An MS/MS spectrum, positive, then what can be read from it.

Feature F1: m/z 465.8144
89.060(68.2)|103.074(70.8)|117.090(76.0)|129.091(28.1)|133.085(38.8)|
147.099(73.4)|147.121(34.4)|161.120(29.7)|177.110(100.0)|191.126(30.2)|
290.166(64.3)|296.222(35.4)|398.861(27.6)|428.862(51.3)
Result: Small ions: 89.060 C4H9O2+. Often a marker: 89.060 (polyethylene glycol unit); isomers are possible. No confident formula. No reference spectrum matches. It comes off at 4.5 min.

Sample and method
Organism: Homo sapiens
Mass spectrometer: maXis
Material: facial skin swab
Clinical group: healthy
Method: C18 reverse phase, ESI positive, maXis
Extract: ethanol-water 1:1
Dataset: Shiseido skin samples
Repository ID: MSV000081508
